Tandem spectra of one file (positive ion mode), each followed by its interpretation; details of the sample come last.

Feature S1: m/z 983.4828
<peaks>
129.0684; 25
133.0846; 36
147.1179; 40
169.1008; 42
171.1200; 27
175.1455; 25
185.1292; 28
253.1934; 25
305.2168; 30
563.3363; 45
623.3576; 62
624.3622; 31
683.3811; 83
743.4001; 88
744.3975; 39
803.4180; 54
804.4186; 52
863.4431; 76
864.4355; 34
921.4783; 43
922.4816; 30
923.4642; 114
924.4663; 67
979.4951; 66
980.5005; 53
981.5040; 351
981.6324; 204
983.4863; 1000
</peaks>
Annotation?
Tentative composition C47H76NaO20+. A better scan would help confirm this. Observed at 397 s.

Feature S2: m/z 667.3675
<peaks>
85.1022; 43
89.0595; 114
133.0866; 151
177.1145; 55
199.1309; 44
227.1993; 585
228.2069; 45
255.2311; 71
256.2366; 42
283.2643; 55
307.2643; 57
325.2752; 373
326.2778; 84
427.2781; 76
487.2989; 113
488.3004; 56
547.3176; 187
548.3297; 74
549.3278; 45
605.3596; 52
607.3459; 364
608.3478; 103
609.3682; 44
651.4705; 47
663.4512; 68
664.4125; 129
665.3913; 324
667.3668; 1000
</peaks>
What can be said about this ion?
Mass differences fit C2H4O2 to 607.3459. By mass alone: 89.0595 C4H9O2+. Often a marker: 89.0595 (polyethylene glycol unit); isomers are possible. Observed at 399 s.

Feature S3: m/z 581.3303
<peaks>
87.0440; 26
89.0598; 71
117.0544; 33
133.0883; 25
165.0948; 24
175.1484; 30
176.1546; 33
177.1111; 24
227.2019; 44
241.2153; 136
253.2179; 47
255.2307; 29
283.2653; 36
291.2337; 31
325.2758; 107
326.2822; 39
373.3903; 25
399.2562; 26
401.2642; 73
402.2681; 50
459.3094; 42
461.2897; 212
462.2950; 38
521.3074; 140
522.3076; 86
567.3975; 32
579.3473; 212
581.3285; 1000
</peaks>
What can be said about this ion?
Tentative composition C31H49O10+. A better scan would help confirm this. Observed at 397 s.

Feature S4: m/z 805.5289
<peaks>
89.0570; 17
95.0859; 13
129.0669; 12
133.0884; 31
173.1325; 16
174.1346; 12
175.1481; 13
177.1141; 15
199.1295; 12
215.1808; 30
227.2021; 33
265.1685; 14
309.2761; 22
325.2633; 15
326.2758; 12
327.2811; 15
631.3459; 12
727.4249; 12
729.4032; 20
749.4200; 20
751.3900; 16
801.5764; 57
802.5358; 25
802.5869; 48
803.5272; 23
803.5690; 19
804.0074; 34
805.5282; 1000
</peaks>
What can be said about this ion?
By mass alone: 173.1325 C13H17+, 95.0859 C7H11+. Observed at 399 s.

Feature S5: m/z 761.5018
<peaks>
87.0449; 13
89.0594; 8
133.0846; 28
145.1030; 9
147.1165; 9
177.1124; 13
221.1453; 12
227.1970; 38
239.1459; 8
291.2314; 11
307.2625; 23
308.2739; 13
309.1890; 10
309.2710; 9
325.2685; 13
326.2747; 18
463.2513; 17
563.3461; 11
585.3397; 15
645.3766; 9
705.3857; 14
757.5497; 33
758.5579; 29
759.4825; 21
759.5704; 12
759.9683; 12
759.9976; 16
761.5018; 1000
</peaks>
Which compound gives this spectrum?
Tentative composition C40H73O13+. A better scan would help confirm this. Observed at 400 s.

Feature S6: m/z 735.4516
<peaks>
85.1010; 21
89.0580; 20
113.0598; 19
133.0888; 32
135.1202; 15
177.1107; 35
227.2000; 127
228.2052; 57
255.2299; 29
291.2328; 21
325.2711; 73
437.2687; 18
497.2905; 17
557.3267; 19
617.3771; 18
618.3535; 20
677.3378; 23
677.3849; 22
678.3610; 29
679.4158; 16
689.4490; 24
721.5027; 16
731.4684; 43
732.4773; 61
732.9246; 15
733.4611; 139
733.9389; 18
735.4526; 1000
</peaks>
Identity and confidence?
Tentative composition C35H68NaO14+. This ion alone may not settle the call. Observed at 398 s.

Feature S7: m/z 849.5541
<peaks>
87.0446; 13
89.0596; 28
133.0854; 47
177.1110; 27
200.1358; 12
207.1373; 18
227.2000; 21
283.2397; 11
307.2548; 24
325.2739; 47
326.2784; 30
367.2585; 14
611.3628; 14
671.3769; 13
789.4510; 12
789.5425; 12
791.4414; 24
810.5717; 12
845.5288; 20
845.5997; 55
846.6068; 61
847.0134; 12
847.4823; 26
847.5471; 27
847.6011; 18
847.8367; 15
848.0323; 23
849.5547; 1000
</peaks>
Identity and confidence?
By mass alone: 89.0596 C4H9O2+, 87.0446 C4H7O2+. Often a marker: 89.0596 (polyethylene glycol unit); isomers are possible. Observed at 399 s.

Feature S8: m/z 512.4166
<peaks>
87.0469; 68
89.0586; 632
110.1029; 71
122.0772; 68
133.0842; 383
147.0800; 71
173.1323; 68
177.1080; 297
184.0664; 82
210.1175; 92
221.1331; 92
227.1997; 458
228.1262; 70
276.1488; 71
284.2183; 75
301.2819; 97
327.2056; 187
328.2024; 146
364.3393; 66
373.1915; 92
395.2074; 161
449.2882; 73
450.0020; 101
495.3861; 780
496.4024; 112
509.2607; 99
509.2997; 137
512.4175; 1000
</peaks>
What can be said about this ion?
Ion C26H58NO8+, likely [M+NH4]+ of C26H54O8; structure open. Observed at 396 s.

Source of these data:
Organism or sample type: Homo sapiens
Acquired on: maXis
Study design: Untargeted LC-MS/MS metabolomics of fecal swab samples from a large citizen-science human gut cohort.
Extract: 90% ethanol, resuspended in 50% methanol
Material: feces
Data set: AmericanGut3K dataset
Accession: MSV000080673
